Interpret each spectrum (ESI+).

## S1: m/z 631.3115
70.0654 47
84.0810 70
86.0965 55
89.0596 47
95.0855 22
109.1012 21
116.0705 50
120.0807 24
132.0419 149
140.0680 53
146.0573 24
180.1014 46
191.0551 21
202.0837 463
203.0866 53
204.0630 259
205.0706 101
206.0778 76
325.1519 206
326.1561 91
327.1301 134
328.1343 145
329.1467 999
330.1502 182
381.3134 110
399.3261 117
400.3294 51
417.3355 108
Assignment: Tentative composition C33H44N4NaO7+. RT = 3.6 min.
Peak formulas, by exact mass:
- 70.0654 C4H8N+
- 84.0810 C5H10N+
- 86.0965 C5H12N+
- 116.0705 C5H10NO2+
- 132.0419 C6H7NNaO+
- 140.0680 C5H11NNaO2+
- 180.1014 C10H14NO2+
- 202.0837 C10H13NNaO2+
- 204.0630 C9H11NNaO3+
- 328.1343 C22H18NO2+
Chance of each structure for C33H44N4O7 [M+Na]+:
- 25% CCC1=C(C)C(Cc2[nH]c(Cc3[nH]c(CC4NC(=O)C(C)=C4CCO)c(C)c3CCC(=O)O)c(CCC(=O)O)c2C)NC1=O
- 75% other

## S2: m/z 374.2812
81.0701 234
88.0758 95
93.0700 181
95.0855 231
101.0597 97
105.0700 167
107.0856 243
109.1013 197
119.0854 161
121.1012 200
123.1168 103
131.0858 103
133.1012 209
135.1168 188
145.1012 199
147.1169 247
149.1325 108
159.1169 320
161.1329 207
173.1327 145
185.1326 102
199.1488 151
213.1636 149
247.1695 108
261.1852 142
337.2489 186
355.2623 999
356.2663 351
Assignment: Fragments with one fitting formula: 173.1327 C13H17+, 161.1329 C12H17+, 159.1169 C12H15+, 149.1325 C11H17+, 147.1169 C11H15+, 145.1012 C11H13+, 135.1168 C10H15+, 133.1012 C10H13+, 131.0858 C10H11+, 123.1168 C9H15+, 121.1012 C9H13+, 119.0854 C9H11+, 109.1013 C8H13+, 107.0856 C8H11+, 105.0700 C8H9+, 95.0855 C7H11+, 93.0700 C7H9+, 88.0758 C4H10NO+, 81.0701 C6H9+. RT = 3.6 min

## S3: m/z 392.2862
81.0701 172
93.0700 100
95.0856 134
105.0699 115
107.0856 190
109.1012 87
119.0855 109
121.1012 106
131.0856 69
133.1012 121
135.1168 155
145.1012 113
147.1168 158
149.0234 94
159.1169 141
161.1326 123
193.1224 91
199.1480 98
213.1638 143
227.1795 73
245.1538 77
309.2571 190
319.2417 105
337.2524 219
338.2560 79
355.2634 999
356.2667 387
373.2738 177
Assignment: Fragments with one fitting formula: 161.1326 C12H17+, 159.1169 C12H15+, 147.1168 C11H15+, 145.1012 C11H13+, 135.1168 C10H15+, 133.1012 C10H13+, 131.0856 C10H11+, 121.1012 C9H13+, 119.0855 C9H11+, 109.1012 C8H13+, 107.0856 C8H11+, 105.0699 C8H9+, 95.0856 C7H11+, 93.0700 C7H9+, 81.0701 C6H9+. RT = 3.7 min

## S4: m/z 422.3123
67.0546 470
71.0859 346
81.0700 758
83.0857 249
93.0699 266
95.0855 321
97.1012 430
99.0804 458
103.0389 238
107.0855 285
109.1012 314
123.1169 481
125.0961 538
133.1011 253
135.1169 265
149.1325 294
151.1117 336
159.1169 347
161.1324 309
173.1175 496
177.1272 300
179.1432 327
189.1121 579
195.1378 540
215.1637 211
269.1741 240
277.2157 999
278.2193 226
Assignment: Probably MG 18:1;O3, C21H40O7, as [M+NH4]+. RT = 3.8 min.
Peak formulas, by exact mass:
- 67.0546 C5H7+
- 71.0859 C5H11+
- 81.0700 C6H9+
- 83.0857 C6H11+
- 93.0699 C7H9+
- 95.0855 C7H11+
- 97.1012 C7H13+
- 99.0804 C6H11O+
- 103.0389 C4H7O3+
- 107.0855 C8H11+
- 109.1012 C8H13+
- 123.1169 C9H15+
- 125.0961 C8H13O+
- 133.1011 C10H13+
- 135.1169 C10H15+
- 149.1325 C11H17+
- 151.1117 C10H15O+
- 159.1169 C12H15+
- 161.1324 C12H17+
- 173.1175 C9H17O3+
- 177.1272 C12H17O+
- 179.1432 C12H19O+
- 189.1121 C9H17O4+
- 195.1378 C12H19O2+
- 215.1637 C12H23O3+
- 277.2157 C18H29O2+ (loss of C3H15NO5)

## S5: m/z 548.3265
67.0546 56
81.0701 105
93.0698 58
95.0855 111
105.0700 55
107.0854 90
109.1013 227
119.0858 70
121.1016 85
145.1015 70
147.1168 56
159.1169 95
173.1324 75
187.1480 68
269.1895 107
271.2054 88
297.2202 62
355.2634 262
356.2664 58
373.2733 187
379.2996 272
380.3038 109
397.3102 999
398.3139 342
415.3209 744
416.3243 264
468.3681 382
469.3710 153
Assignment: Tentative composition C27H50NO8S+. RT = 3.8 min

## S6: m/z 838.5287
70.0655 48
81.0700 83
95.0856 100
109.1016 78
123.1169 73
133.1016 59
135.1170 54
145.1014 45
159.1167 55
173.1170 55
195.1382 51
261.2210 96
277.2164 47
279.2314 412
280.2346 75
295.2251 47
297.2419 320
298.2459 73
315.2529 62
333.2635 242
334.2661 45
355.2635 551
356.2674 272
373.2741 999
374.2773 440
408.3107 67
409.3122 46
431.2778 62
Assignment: Fragments with one fitting formula: 159.1167 C12H15+, 135.1170 C10H15+, 133.1016 C10H13+, 123.1169 C9H15+, 109.1016 C8H13+, 95.0856 C7H11+, 81.0700 C6H9+. RT = 3.8 min

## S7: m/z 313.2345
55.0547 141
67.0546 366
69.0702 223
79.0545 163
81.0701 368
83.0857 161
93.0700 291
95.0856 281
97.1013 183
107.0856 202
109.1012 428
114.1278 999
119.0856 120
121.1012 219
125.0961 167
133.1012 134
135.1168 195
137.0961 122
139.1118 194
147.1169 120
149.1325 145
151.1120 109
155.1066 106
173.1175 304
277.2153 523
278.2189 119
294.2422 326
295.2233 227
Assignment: Precursor loses H2O to 295.2233. Fragments with one fitting formula: 114.1278 C7H16N+, 109.1012 C8H13+, 107.0856 C8H11+, 97.1013 C7H13+, 95.0856 C7H11+, 93.0700 C7H9+, 83.0857 C6H11+, 81.0701 C6H9+, 79.0545 C6H7+, 69.0702 C5H9+, 67.0546 C5H7+, 55.0547 C4H7+. RT = 3.9 min

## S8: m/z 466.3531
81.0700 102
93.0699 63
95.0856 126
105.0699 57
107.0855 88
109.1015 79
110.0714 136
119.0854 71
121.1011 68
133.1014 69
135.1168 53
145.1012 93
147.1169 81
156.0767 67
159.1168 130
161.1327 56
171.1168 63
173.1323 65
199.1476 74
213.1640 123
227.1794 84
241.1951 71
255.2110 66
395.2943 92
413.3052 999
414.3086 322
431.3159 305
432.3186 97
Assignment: Ion C27H48NO5+, likely [M+NH4]+ of C27H44O5; structure open. Class: Steroids and steroid derivatives. This scan alone may not settle the call. RT = 3.9 min.
Peak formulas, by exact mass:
- 81.0700 C6H9+
- 93.0699 C7H9+
- 95.0856 C7H11+
- 105.0699 C8H9+
- 107.0855 C8H11+
- 109.1015 C8H13+
- 119.0854 C9H11+
- 121.1011 C9H13+
- 133.1014 C10H13+
- 135.1168 C10H15+
- 145.1012 C11H13+
- 147.1169 C11H15+
- 159.1168 C12H15+
- 161.1327 C12H17+
- 171.1168 C13H15+
- 173.1323 C13H17+
- 199.1476 C15H19+
- 213.1640 C16H21+
- 227.1794 C17H23+
- 241.1951 C18H25+
- 255.2110 C19H27+
- 395.2943 C27H39O2+ (loss of H9NO3)
- 413.3052 C27H41O3+ (loss of 2 H2O + NH3)
- 431.3159 C27H43O4+ (loss of H2O + NH3)
Chance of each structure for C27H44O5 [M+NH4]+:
- 12% CC(=CCCC(C)C1CCC2C3C(O)CC4CC(O)CCC4(C)C3CC(O)C12C)C(=O)O
- 6% CC(CCC(O)C(C)C(=O)O)C1CCC2C3C(O)C=C4CC(O)CCC4(C)C3CCC12C
- 82% other

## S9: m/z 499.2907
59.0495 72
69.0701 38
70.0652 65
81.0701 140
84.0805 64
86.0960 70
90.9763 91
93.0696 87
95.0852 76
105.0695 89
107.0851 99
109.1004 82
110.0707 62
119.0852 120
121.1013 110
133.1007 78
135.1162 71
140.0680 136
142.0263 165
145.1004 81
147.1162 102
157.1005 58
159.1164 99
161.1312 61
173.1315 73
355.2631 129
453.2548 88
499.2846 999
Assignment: Fragments with one fitting formula: 173.1315 C13H17+, 159.1164 C12H15+, 157.1005 C12H13+, 147.1162 C11H15+, 145.1004 C11H13+, 135.1162 C10H15+, 133.1007 C10H13+, 121.1013 C9H13+, 119.0852 C9H11+, 110.0707 C5H8N3+, 109.1004 C8H13+, 107.0851 C8H11+, 105.0695 C8H9+, 95.0852 C7H11+, 93.0696 C7H9+, 86.0960 C5H12N+, 84.0805 C5H10N+, 81.0701 C6H9+, 70.0652 C4H8N+, 69.0701 C5H9+, 59.0495 C3H7O+. RT = 4.0 min

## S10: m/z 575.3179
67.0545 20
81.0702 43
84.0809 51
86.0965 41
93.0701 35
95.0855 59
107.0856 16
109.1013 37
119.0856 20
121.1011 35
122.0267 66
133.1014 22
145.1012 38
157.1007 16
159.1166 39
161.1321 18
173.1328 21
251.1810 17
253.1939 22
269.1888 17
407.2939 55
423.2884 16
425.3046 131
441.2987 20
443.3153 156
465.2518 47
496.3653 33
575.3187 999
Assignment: Fragments with one fitting formula: 173.1328 C13H17+, 161.1321 C12H17+, 159.1166 C12H15+, 157.1007 C12H13+, 145.1012 C11H13+, 133.1014 C10H13+, 121.1011 C9H13+, 119.0856 C9H11+, 109.1013 C8H13+, 107.0856 C8H11+, 95.0855 C7H11+, 93.0701 C7H9+, 86.0965 C5H12N+, 84.0809 C5H10N+, 81.0702 C6H9+, 67.0545 C5H7+. RT = 4.0 min

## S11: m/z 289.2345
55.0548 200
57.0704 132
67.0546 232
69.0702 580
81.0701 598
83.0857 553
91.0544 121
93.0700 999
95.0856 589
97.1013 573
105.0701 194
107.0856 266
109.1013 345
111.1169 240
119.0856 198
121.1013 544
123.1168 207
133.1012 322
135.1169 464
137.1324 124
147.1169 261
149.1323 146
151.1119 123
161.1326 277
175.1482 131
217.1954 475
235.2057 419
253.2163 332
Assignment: Fragments with one fitting formula: 83.0857 C6H11+, 81.0701 C6H9+, 69.0702 C5H9+, 67.0546 C5H7+, 57.0704 C4H9+, 55.0548 C4H7+. RT = 4.0 min

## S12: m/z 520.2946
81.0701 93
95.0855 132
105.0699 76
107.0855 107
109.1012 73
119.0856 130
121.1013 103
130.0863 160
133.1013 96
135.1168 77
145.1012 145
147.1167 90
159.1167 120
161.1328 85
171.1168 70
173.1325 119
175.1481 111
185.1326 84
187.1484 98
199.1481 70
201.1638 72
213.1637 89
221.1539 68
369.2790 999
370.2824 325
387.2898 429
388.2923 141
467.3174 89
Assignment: Ion C25H46NO8S+, likely [M+NH4]+ of C25H42O8S; structure open. RT = 4.0 min

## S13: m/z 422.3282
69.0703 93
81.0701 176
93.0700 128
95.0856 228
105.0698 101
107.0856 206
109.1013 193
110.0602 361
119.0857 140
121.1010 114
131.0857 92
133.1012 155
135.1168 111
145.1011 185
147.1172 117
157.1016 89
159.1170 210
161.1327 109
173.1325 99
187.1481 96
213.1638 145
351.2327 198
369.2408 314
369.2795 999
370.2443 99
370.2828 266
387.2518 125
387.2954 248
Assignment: Fragments with one fitting formula: 173.1325 C13H17+, 161.1327 C12H17+, 159.1170 C12H15+, 157.1016 C12H13+, 147.1172 C11H15+, 145.1011 C11H13+, 135.1168 C10H15+, 133.1012 C10H13+, 131.0857 C10H11+, 121.1010 C9H13+, 119.0857 C9H11+, 110.0602 C6H8NO+, 109.1013 C8H13+, 107.0856 C8H11+, 105.0698 C8H9+, 95.0856 C7H11+, 93.0700 C7H9+, 81.0701 C6H9+, 69.0703 C5H9+. RT = 4.0 min

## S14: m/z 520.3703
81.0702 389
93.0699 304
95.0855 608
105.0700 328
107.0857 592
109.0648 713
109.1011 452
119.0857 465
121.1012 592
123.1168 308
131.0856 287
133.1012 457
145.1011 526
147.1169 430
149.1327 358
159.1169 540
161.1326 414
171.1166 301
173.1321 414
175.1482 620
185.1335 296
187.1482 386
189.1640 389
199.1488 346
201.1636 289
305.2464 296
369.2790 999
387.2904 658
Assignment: Fragments with one fitting formula: 173.1321 C13H17+, 171.1166 C13H15+, 161.1326 C12H17+, 159.1169 C12H15+, 149.1327 C11H17+, 147.1169 C11H15+, 145.1011 C11H13+, 133.1012 C10H13+, 131.0856 C10H11+, 123.1168 C9H15+, 121.1012 C9H13+, 119.0857 C9H11+, 109.1011 C8H13+, 109.0648 C7H9O+, 107.0857 C8H11+, 105.0700 C8H9+, 95.0855 C7H11+, 93.0699 C7H9+, 81.0702 C6H9+. RT = 4.1 min

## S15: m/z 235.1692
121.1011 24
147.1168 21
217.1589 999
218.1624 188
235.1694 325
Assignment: [M+H]+ of C15H22O2; a weak lead is Valerenic acid, CC(=CC1CCC(C)C2CCC(C)=C12)C(=O)O or something close to it. RT = 4.1 min.
Peak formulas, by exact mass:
- 217.1589 C15H21O+ (loss of H2O)
- 235.1694 C15H23O2+ precursor
Chance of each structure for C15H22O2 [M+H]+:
- 44% Valerenic acid, CC(=CC1CCC(C)C2CCC(C)=C12)C(=O)O
- 56% other

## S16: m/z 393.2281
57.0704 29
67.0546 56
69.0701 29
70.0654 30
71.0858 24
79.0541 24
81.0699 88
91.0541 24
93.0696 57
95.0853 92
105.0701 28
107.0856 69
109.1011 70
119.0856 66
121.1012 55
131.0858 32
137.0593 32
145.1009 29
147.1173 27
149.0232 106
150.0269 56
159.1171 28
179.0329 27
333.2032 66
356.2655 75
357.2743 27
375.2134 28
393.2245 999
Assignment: Fragments with one fitting formula: 159.1171 C12H15+, 147.1173 C11H15+, 145.1009 C11H13+, 131.0858 C10H11+, 121.1012 C9H13+, 119.0856 C9H11+, 109.1011 C8H13+, 107.0856 C8H11+, 105.0701 C8H9+, 95.0853 C7H11+, 93.0696 C7H9+, 91.0541 C7H7+, 81.0699 C6H9+, 79.0541 C6H7+, 71.0858 C5H11+, 70.0654 C4H8N+, 69.0701 C5H9+, 67.0546 C5H7+, 57.0704 C4H9+. RT = 4.2 min

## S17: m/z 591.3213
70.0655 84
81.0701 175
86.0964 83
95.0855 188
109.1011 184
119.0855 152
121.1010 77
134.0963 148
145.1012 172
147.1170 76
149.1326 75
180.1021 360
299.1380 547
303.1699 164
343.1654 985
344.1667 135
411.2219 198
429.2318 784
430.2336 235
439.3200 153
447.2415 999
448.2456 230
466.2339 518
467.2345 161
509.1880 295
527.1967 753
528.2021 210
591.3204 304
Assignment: Fragments with one fitting formula: 149.1326 C11H17+, 147.1170 C11H15+, 145.1012 C11H13+, 134.0963 C9H12N+, 121.1010 C9H13+, 119.0855 C9H11+, 109.1011 C8H13+, 95.0855 C7H11+, 86.0964 C5H12N+, 81.0701 C6H9+, 70.0655 C4H8N+. RT = 4.2 min

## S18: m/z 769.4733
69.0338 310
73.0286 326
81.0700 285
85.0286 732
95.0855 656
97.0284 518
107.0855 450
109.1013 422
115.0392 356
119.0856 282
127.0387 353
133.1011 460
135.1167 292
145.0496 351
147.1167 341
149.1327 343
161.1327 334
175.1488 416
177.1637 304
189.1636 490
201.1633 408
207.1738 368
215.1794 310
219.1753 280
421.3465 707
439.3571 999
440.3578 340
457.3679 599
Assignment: Fragments with one fitting formula: 161.1327 C12H17+, 149.1327 C11H17+, 147.1167 C11H15+, 135.1167 C10H15+, 133.1011 C10H13+, 119.0856 C9H11+, 115.0392 C5H7O3+, 109.1013 C8H13+, 107.0855 C8H11+, 95.0855 C7H11+, 85.0286 C4H5O2+, 81.0700 C6H9+, 73.0286 C3H5O2+, 69.0338 C4H5O+. RT = 4.2 min

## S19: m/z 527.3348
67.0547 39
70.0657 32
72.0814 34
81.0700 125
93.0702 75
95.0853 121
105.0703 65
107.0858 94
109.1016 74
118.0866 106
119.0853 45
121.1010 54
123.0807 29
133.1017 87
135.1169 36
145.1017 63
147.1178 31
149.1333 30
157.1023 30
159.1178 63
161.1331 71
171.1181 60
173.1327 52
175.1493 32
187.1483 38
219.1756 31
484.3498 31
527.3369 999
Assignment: Fragments with one fitting formula: 173.1327 C13H17+, 161.1331 C12H17+, 149.1333 C11H17+, 145.1017 C11H13+, 135.1169 C10H15+, 133.1017 C10H13+, 123.0807 C8H11O+, 121.1010 C9H13+, 119.0853 C9H11+, 118.0866 C5H12NO2+, 109.1016 C8H13+, 107.0858 C8H11+, 105.0703 C8H9+, 95.0853 C7H11+, 93.0702 C7H9+, 81.0700 C6H9+, 72.0814 C4H10N+, 70.0657 C4H8N+, 67.0547 C5H7+. RT = 4.3 min

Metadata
Source: Mus musculus
MS platform: Q Exactive
Study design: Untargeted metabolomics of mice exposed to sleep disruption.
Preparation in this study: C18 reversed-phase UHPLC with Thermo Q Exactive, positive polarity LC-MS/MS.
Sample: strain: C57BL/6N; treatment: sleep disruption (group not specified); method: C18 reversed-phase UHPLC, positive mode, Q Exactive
Project: ONR MouseStudy
